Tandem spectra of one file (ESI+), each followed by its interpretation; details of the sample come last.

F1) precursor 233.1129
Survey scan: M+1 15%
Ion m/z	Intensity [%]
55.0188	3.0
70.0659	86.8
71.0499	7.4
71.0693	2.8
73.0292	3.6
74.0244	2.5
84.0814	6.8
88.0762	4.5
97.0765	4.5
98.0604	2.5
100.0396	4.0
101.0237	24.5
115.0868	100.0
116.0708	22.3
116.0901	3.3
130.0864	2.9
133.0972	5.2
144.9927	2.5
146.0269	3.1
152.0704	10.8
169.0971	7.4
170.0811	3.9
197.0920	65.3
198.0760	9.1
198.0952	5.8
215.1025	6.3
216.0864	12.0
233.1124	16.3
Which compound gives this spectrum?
Mass differences fit NH3 to 216.0864, 2 H2O to 197.0920. Fragment formulas: 197.0920 C9H13N2O3+, 115.0868 C5H11N2O+, 70.0659 C4H8N+. [M+H]+ of C9H16N2O5, probably N2-Succinyl-ornithine, NCCCC(NC(=O)CCC(=O)O)C(=O)O. Class: Carboxylic acids and derivatives. tR 10.2 min. Energy setting: 35.
Possible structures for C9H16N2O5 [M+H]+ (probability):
- 0.73 N2-Succinyl-ornithine, NCCCC(NC(=O)CCC(=O)O)C(=O)O
- 0.27 none of these

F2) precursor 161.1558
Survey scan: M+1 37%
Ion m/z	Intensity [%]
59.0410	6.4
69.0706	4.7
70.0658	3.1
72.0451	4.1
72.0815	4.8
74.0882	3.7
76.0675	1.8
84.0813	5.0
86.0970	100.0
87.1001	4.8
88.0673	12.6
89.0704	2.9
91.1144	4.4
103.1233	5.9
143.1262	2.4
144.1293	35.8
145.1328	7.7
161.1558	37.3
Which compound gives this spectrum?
Mass differences fit NH3 to 144.1293. C3:0 Cadaverine, CCC(=O)NCCCCCN; C8H18N2O, [M+H]+. No standard was run. Class: Carboxylic acids and derivatives. What was isolated is the M+2 isotope of that ion. tR 10.5 min. Energy setting: 35.

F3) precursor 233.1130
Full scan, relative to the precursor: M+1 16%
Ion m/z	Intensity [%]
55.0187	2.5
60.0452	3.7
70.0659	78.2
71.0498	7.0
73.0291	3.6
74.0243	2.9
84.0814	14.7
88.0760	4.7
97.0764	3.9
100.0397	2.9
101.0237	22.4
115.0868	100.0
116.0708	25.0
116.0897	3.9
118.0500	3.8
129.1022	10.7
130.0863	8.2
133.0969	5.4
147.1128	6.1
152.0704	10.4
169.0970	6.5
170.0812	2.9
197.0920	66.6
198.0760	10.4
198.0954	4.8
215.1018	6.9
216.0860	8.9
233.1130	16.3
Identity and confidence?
Mass differences fit H2O + NH3 to 198.0760, 2 H2O to 197.0920. Fragments: 197.0920 C9H13N2O3+, 116.0708 C5H10NO2+, 115.0868 C5H11N2O+, 101.0237 C4H5O3+, 84.0814 C5H10N+, 70.0659 C4H8N+. [M+H]+ of C9H16N2O5, probably N2-Succinyl-ornithine, NCCCC(NC(=O)CCC(=O)O)C(=O)O. Class: Carboxylic acids and derivatives. tR 10.5 min. Energy setting: 35.
Possible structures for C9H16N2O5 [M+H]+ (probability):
- 0.72 N2-Succinyl-ornithine, NCCCC(NC(=O)CCC(=O)O)C(=O)O
- 0.28 none of these

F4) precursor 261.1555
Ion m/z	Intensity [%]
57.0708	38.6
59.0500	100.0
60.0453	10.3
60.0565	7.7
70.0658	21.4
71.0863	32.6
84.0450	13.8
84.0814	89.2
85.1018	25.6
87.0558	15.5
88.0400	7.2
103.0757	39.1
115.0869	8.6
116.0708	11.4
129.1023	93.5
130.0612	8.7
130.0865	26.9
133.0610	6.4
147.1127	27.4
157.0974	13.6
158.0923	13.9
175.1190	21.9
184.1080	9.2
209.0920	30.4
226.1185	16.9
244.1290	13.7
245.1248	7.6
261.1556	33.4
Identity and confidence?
Fragments: 129.1023 C6H13N2O+, 59.0500 C3H7O+. Ion formula probably C10H21N4O4+. Class: Carboxylic acids and derivatives. The spectrum may be mixed. tR 10.6 min. Energy setting: 35.
Possible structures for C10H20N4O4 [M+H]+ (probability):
- 0.15 glycylglycyllysine, NCCCCC(NC(=O)CNC(=O)CN)C(=O)O
- 0.09 Asparaginyl-Lysine, NCCCCC(NC(=O)C(N)CC(N)=O)C(=O)O
- 0.76 none of these

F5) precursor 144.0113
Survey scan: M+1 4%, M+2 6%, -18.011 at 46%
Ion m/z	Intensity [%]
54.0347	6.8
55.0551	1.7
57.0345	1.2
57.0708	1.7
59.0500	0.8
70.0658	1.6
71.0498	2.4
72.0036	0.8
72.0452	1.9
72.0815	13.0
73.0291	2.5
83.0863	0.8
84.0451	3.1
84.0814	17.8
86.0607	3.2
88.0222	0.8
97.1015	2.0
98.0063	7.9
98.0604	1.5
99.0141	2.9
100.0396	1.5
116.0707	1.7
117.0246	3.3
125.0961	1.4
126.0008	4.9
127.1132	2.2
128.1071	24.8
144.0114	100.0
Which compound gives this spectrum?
Mass differences fit H2O to 126.0008, CH2O2 to 98.0063. By mass alone: 84.0451 C4H6NO+. No formula scored well. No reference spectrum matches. tR 11.0 min. Energy setting: 35.

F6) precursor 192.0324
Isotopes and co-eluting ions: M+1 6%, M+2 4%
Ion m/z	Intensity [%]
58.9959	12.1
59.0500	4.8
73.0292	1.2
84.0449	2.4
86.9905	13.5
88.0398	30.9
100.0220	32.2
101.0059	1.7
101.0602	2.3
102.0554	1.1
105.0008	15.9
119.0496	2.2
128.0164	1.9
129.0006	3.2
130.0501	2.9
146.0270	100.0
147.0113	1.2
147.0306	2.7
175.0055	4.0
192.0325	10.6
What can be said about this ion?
Mass differences fit CH2O2 to 146.0270. Fragments: 146.0270 C5H8NO2S+, 105.0008 C3H5O2S+, 100.0220 C4H6NS+, 88.0398 C3H6NO2+. Tentatively 2-methyl-1,3-thiazolidine-2,4-dicarboxylic acid, CC1(C(=O)O)NC(C(=O)O)CS1 (C6H9NO4S, [M+H]+). Class: Carboxylic acids and derivatives. tR 11.2 min. Energy setting: 35.
Possible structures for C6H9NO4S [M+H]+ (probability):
- 0.50 2-methyl-1,3-thiazolidine-2,4-dicarboxylic acid, CC1(C(=O)O)NC(C(=O)O)CS1
- 0.08 2-(carboxymethyl)-1,3-thiazolidine-4-carboxylic acid, O=C(O)CC1NC(C(=O)O)CS1
- 0.05 2-methyl-1,3-thiazolidine-2,5-dicarboxylic acid, CC1(C(=O)O)NCC(C(=O)O)S1
- 0.04 thiomorpholine-3,5-dicarboxylic acid, O=C(O)C1CSCC(C(=O)O)N1
- 0.33 none of these

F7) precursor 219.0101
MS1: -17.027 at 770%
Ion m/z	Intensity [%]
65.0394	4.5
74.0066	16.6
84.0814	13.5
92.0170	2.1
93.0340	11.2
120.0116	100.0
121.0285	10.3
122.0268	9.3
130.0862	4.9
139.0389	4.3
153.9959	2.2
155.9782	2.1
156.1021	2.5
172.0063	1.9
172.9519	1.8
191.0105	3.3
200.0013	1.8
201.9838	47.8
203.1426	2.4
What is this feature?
Mass differences fit NH3 to 201.9838. The ion is C3H11N2O5S2+. Class: Carboxylic acids and derivatives. tR 11.5 min. Energy setting: 35.
Possible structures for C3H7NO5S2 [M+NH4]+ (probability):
- 0.30 Cysteine-S-sulfate, NC(CSS(=O)(=O)O)C(=O)O
- 0.70 none of these

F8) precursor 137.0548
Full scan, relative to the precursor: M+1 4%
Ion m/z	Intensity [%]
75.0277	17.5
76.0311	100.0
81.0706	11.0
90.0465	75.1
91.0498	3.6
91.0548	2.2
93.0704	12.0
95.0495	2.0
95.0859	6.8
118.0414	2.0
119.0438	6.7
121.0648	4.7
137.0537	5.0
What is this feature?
No formula scored well. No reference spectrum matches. tR 11.7 min. Energy setting: 35.

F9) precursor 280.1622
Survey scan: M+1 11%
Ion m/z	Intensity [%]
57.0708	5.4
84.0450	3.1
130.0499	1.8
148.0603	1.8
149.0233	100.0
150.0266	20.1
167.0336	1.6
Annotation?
[M+H]+ of C16H22O4; a weak lead is Dibutyl phthalate, CCCCOC(=O)c1ccccc1C(=O)OCCCC or something close to it. Class: Benzene and substituted derivatives. What was isolated is the M+1 isotope of that ion. tR 11.9 min. Energy setting: 35.

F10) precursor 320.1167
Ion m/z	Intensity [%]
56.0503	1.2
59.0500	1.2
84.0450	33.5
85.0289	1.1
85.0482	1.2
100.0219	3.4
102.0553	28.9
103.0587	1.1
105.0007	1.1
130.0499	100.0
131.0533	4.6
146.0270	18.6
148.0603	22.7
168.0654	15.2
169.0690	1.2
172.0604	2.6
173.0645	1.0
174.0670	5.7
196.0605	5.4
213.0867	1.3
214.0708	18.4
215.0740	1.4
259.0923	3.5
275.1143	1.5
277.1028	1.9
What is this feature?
C12H19N2O8+; most likely C12H18N2O8 as [M+H]+. No structure assigned. Class: Carboxylic acids and derivatives. What was isolated is the M+1 isotope of that ion. tR 11.9 min. Energy setting: 35.

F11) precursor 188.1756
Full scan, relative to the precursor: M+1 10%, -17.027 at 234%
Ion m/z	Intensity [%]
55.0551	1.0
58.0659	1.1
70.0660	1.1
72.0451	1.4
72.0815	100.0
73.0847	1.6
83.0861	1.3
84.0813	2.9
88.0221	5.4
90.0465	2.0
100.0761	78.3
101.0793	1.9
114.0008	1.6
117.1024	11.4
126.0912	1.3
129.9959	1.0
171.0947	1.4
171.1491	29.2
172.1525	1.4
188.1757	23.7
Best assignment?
Mass differences fit NH3 to 171.1491. Fragment formulas: 100.0761 C5H10NO+, 72.0815 C4H10N+. [M+H]+ of C9H21N3O; probably N8-Acetylspermidine, CC(=O)NCCCCNCCCN or a near isomer. Class: Carboximidic acids and derivatives. tR 12.0 min. Energy setting: 35.
Possible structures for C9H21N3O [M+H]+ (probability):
- 0.30 N1-Acetylspermidine, CC(=O)NCCCNCCCCN
- 0.06 N8-Acetylspermidine, CC(=O)NCCCCNCCCN
- 0.64 none of these

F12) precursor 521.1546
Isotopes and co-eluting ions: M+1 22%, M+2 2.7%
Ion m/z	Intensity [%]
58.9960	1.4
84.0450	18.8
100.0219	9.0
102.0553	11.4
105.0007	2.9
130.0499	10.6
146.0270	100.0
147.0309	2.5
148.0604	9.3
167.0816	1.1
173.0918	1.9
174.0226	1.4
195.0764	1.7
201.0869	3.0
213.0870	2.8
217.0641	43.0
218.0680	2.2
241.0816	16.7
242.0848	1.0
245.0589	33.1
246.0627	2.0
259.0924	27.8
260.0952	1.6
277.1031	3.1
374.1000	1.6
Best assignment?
By mass alone: 130.0499 C5H8NO3+, 102.0553 C4H8NO2+, 84.0450 C4H6NO+. No formula scored well. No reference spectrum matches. tR 12.7 min. Energy setting: 35.

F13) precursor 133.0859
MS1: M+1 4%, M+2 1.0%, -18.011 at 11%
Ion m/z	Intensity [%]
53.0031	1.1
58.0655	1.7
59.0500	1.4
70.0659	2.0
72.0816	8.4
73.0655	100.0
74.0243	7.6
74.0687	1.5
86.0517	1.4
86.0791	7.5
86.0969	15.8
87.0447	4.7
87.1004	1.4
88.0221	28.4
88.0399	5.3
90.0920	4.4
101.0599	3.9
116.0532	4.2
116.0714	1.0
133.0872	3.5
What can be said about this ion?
Mass differences fit C2H4O2 to 73.0655. By mass alone: 88.0399 C3H6NO2+, 74.0243 C2H4NO2+. No formula scored well. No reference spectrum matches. tR 12.8 min. Energy setting: 35.

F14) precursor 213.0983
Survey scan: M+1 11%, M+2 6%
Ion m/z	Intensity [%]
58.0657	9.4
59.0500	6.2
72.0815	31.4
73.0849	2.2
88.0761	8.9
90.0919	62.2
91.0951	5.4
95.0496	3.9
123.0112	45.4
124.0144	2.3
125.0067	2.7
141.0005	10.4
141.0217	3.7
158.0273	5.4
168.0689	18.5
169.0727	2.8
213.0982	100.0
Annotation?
The ion is C7H18NO4S+. Class: Organic sulfonic acids and derivatives. What was isolated is the M+1 isotope of that ion. tR 12.9 min. Energy setting: 35.

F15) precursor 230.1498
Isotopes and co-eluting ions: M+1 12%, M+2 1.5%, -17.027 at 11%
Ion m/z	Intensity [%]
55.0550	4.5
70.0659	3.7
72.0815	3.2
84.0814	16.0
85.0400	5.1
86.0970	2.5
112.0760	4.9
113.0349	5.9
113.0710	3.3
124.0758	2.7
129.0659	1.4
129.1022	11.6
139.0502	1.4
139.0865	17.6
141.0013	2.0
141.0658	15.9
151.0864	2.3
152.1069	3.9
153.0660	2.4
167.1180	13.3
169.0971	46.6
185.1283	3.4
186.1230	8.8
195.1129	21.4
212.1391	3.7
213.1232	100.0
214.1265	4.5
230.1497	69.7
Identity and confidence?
Mass differences fit NH3 to 213.1232, H2O + NH3 to 195.1129, C3H9NO2 to 139.0865. C10H20N3O3+; most likely C10H19N3O3 as [M+H]+. No structure assigned. tR 13.2 min. Energy setting: 35.
Possible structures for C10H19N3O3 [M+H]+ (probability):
- 0.15 CC(O)C1NC(=O)C(CCCCN)NC1=O (in silico)
- 0.85 none of these

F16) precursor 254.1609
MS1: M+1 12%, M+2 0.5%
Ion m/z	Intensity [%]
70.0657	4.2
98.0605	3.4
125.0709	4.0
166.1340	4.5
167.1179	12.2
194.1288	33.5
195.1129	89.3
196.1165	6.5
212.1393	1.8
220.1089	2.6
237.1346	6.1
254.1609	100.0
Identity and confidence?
Assigned ions: 237.1346 C11H17N4O2+, 195.1129 C10H15N2O2+, 194.1288 C10H16N3O+, 167.1179 C9H15N2O+. [M+H]+ of C11H19N5O2; a weak lead is Verpacamide A, NC(N)=NCCCC1NC(=O)C2CCCN2C1=O or something close to it. Class: Carboxylic acids and derivatives. tR 13.4 min. Energy setting: 35.
Possible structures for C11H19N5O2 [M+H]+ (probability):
- 0.60 Verpacamide A, NC(N)=NCCCC1NC(=O)C2CCCN2C1=O
- 0.40 none of these

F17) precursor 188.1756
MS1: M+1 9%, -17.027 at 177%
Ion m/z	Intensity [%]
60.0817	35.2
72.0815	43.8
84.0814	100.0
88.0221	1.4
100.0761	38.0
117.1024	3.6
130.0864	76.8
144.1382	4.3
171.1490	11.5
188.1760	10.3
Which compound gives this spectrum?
Mass differences fit NH3 to 171.1490. Main product ions: 84.0814 C5H10N+, 72.0815 C4H10N+. Tentatively N1-Acetylspermidine, CC(=O)NCCCNCCCCN (C9H21N3O, [M+H]+). Class: Carboximidic acids and derivatives. tR 13.5 min. Energy setting: 35.
Possible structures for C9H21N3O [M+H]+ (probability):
- 0.62 N1-Acetylspermidine, CC(=O)NCCCNCCCCN
- 0.38 none of these

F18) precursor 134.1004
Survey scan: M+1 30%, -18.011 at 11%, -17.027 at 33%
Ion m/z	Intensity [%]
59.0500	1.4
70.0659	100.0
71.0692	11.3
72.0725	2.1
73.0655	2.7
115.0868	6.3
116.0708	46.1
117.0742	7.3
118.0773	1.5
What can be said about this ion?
[M+H]+ of C5H12N2O2, probably Ornithine, NCCCC(N)C(=O)O. Class: Carboxylic acids and derivatives. What was isolated is the M+1 isotope of that ion. tR 13.9 min. Energy setting: 35.

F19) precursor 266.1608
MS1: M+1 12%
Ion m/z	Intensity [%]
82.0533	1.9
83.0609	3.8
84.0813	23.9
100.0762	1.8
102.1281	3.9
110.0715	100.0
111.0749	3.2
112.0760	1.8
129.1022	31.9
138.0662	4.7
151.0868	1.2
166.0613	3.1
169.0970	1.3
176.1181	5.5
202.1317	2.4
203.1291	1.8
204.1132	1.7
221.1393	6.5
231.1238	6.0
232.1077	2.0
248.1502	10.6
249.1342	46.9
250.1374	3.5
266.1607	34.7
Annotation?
Mass differences fit NH3 to 249.1342, H2O to 248.1502. C12H20N5O2+; most likely C12H19N5O2 as [M+H]+. No structure assigned. Class: Carboxylic acids and derivatives. tR 14.2 min. Energy setting: 35.
Possible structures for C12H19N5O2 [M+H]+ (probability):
- 0.15 NCCCCC1NC(=O)C(Cc2cnc[nH]2)NC1=O (in silico)
- 0.85 none of these

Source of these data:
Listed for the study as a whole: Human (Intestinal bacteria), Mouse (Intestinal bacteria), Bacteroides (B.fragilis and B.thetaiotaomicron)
Mass spectrometer: Thermo Q-Exactive HF
Time: 24 h
Method: HILIC-HRMS
Material: microbial cells
Treatment: 13C-labelled inulin tracer
Sample metadata: sample source: Human feces
Project: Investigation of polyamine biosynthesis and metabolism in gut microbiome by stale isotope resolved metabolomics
